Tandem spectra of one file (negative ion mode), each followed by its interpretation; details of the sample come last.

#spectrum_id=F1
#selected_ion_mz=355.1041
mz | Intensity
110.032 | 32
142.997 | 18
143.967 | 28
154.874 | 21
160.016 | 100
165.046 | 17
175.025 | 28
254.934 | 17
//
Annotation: The ion is C16H19O9-. This scan alone may not settle the call. tR 16 s. CE 20.

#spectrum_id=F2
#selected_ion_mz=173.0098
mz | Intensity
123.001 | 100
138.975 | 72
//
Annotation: Tentative composition C6H5O6-. This scan alone may not settle the call. Some main peaks are unassigned, so the spectrum may be mixed. tR 17 s. CE 20.

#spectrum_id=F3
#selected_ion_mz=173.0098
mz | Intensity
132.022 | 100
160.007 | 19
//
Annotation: Tentative composition C6H5O6-. This scan alone may not settle the call. Some main peaks are unassigned, so the spectrum may be mixed. tR 17 s. CE 20.

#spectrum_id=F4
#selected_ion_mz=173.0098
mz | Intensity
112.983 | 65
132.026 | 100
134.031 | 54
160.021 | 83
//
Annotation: Tentative composition C6H5O6-. Some main peaks are unassigned, so the spectrum may be mixed. tR 18 s. CE 20.

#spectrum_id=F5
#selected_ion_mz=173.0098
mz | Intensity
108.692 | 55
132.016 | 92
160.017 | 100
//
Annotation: The ion is C6H5O6-. This scan alone may not settle the call. Some main peaks are unassigned, so the spectrum may be mixed. tR 18 s. CE 20.

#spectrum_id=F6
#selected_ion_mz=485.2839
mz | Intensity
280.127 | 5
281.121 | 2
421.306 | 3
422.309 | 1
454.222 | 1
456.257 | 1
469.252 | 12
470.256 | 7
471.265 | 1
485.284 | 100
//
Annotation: [M-H]- of C29H43O4P; best candidate, uncertain: CC(C)(C)c1cc2c(c(C(C)(C)C)c1)OP(=O)(O)Oc1c(cc(C(C)(C)C)cc1C(C)(C)C)C2. This scan alone may not settle the call. tR 107 s. CE 20.
Peak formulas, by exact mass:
- 469.252: C28H38O4P- (loss of CH4)
- 471.265: C28H40O4P- (loss of CH2)
- 485.284: C29H42O4P- precursor
Possible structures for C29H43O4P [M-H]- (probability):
- CC(C)(C)c1cc2c(c(C(C)(C)C)c1)OP(=O)(O)Oc1c(cc(C(C)(C)C)cc1C(C)(C)C)C2 (58%)
- other (42%)

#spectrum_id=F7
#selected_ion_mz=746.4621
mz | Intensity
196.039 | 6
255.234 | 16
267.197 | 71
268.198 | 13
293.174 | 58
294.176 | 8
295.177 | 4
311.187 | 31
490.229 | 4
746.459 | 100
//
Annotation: Tentative composition C38H69NO11P-. tR 149 s. CE 20.
Peak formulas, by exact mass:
- 255.234: C16H31O2-
- 267.197: C16H27O3-
- 293.174: C17H25O4-
- 311.187: C17H27O5-
- 746.459: C38H69NO11P- precursor

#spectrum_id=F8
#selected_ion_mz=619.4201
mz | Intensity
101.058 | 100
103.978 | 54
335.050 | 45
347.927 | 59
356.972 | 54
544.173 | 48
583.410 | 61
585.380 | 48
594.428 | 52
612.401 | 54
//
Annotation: The ion is C36H59O8-. This scan alone may not settle the call. Some main peaks are unassigned, so the spectrum may be mixed. tR 188 s. CE 20.

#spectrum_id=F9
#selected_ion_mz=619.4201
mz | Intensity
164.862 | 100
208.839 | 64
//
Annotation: The ion is C36H59O8-. This scan alone may not settle the call. Some main peaks are unassigned, so the spectrum may be mixed. tR 188 s. CE 20.

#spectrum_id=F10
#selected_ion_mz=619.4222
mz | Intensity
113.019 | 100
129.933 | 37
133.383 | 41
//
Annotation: The ion is C36H59O8-. This scan alone may not settle the call. Some main peaks are unassigned, so the spectrum may be mixed. tR 189 s. CE 20.

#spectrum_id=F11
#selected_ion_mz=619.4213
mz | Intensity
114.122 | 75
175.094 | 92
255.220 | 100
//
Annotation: Tentative composition C36H59O8-. This scan alone may not settle the call. Some main peaks are unassigned, so the spectrum may be mixed. tR 189 s. CE 20.

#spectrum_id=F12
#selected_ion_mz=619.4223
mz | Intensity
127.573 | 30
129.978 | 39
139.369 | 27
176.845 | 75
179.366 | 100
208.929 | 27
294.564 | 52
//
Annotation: Tentative composition C36H59O8-. This scan alone may not settle the call. Some main peaks are unassigned, so the spectrum may be mixed. tR 190 s. CE 20.

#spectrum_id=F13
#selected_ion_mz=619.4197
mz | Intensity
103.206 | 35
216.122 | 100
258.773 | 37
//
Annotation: Tentative composition C36H59O8-. This scan alone may not settle the call. Some main peaks are unassigned, so the spectrum may be mixed. tR 191 s. CE 20.

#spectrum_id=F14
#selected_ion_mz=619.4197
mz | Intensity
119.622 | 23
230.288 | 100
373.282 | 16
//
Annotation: Tentative composition C36H59O8-. This scan alone may not settle the call. Some main peaks are unassigned, so the spectrum may be mixed. tR 191 s. CE 20.

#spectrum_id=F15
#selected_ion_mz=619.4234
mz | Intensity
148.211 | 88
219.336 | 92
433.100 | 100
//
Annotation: Tentative composition C36H59O8-. This scan alone may not settle the call. Some main peaks are unassigned, so the spectrum may be mixed. tR 192 s. CE 20.

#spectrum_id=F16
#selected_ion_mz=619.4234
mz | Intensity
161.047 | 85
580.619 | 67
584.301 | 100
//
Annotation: Tentative composition C36H59O8-. This scan alone may not settle the call. Some main peaks are unassigned, so the spectrum may be mixed. tR 192 s. CE 20.

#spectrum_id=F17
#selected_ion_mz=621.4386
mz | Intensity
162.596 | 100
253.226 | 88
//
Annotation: The ion is C36H61O8-. This scan alone may not settle the call. Some main peaks are unassigned, so the spectrum may be mixed. tR 202 s. CE 20.

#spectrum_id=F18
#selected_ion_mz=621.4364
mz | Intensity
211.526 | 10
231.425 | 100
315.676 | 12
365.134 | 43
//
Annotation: Tentative composition C36H61O8-. This scan alone may not settle the call. Some main peaks are unassigned, so the spectrum may be mixed. tR 203 s. CE 20.

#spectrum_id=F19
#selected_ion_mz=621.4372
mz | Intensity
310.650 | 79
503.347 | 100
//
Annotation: Tentative composition C36H61O8-. This scan alone may not settle the call. Some main peaks are unassigned, so the spectrum may be mixed. tR 204 s. CE 20.

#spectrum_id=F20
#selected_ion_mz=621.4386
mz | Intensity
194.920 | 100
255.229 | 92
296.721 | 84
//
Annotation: Tentative composition C36H61O8-. This scan alone may not settle the call. Some main peaks are unassigned, so the spectrum may be mixed. tR 205 s. CE 20.

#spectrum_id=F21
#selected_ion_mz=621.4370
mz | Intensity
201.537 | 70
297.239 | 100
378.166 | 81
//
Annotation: The ion is C36H61O8-. This scan alone may not settle the call. Some main peaks are unassigned, so the spectrum may be mixed. tR 207 s. CE 20.

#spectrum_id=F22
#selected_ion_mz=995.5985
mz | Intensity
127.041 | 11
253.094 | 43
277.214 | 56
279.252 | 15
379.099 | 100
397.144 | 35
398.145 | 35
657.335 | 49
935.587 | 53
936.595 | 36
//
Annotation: Probably PI 42:7, C51H85O13P, as [M+CH3COO]-. This scan alone may not settle the call. tR 210 s. CE 20.
Peak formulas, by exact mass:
- 127.041: C6H7O3-
- 253.094: C9H17O8-

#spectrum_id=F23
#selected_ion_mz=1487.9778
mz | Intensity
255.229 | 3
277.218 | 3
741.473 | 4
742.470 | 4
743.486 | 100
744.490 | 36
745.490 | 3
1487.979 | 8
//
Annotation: The ion is C80H145O20P2-. Another ion of the same compound would help confirm this. Some main peaks are unassigned, so the spectrum may be mixed. tR 218 s. CE 20.

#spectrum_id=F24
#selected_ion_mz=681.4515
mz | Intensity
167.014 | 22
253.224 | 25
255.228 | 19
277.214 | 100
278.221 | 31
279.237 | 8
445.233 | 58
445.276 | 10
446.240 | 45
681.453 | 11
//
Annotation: The ion is C38H66O8P-. This scan alone may not settle the call. Some main peaks are unassigned, so the spectrum may be mixed. tR 224 s. CE 20.

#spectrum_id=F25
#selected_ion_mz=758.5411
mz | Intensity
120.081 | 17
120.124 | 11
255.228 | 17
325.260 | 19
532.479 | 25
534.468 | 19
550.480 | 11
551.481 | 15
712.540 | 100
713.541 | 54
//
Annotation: Tentative composition C41H76NO11-. tR 226 s. CE 20.
Peak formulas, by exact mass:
- 120.081: C8H10N-
- 532.479: C34H62NO3-
- 550.480: C34H64NO4-
- 551.481: C38H63O2-
- 712.540: C40H74NO9- (loss of CH2O2)

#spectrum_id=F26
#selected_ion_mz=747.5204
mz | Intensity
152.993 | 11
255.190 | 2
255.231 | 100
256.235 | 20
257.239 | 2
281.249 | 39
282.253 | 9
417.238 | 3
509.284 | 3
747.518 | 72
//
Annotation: Tentative composition C40H76O10P-. tR 240 s. CE 20.
Peak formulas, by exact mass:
- 255.231: C16H31O2-
- 281.249: C18H33O2-
- 747.518: C40H76O10P- precursor

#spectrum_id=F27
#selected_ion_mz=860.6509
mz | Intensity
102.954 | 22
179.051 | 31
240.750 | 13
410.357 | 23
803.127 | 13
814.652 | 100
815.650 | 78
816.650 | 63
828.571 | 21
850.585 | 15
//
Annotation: Tentative composition C47H90NO12-. tR 288 s. CE 20.

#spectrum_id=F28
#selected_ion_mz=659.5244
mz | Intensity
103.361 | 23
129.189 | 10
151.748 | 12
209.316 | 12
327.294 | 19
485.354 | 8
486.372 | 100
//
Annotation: The ion is C41H71O6-. Another ion of the same compound would help confirm this. tR 297 s. CE 20.

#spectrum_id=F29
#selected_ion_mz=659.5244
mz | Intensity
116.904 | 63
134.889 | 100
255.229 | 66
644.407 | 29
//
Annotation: The ion is C41H71O6-. Another ion of the same compound would help confirm this. Some main peaks are unassigned, so the spectrum may be mixed. tR 298 s. CE 20.

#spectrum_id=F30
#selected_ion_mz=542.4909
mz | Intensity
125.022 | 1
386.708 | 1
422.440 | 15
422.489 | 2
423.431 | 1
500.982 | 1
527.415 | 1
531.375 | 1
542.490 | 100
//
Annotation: Tentatively N-[2-(4-hydroxyphenyl)ethyl]octacosanamide, CCCCCCCCCCCCCCCCCCCCCCCCCCCC(=O)NCCc1ccc(O)cc1 or a related isomer (C36H65NO2, [M-H]-). Class: Phenols. tR 299 s. CE 20.
Peak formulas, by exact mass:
- 422.440: C28H56NO- (loss of C8H8O)
- 542.490: C36H64NO2- precursor
Possible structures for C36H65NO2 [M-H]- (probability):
- N-[2-(4-hydroxyphenyl)ethyl]octacosanamide, CCCCCCCCCCCCCCCCCCCCCCCCCCCC(=O)NCCc1ccc(O)cc1 (70%)
- other (30%)

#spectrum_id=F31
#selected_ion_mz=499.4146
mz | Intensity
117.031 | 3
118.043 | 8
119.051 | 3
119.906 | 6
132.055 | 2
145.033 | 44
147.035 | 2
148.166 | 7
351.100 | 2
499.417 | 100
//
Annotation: The ion is C33H55O3-. This scan alone may not settle the call. tR 322 s. CE 20.

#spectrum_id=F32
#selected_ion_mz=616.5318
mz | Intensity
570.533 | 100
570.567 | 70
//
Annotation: The ion is C39H70NO4-. Another ion of the same compound would help confirm this. tR 328 s. CE 20.

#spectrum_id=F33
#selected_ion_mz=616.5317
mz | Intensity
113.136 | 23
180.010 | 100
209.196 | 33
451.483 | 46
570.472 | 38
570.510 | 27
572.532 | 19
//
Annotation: The ion is C39H70NO4-. Another ion of the same compound would help confirm this. Some main peaks are unassigned, so the spectrum may be mixed. tR 328 s. CE 20.

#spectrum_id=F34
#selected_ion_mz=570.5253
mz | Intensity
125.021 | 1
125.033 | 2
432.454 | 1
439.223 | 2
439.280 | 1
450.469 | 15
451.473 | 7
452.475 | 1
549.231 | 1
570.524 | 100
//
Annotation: Tentatively N-[2-(4-hydroxyphenyl)ethyl]triacontanamide, CCCCCCCCCCCCCCCCCCCCCCCCCCCCCC(=O)NCCc1ccc(O)cc1 or a related isomer (C38H69NO2, [M-H]-). Class: Phenols. tR 328 s. CE 20.
Peak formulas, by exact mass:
- 450.469: C30H60NO- (loss of C8H8O)
- 570.524: C38H68NO2- precursor
Possible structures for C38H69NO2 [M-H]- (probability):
- N-[2-(4-hydroxyphenyl)ethyl]triacontanamide, CCCCCCCCCCCCCCCCCCCCCCCCCCCCCC(=O)NCCc1ccc(O)cc1 (55%)
- other (45%)

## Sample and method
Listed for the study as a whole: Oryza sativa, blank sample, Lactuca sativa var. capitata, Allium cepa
Mass spectrometer: Waters Xevo G2 Q-Tof
Sample: organism: Allium cepa; growth med: soil (promix and vermiculite); cultivar: Aichiwase white
Study: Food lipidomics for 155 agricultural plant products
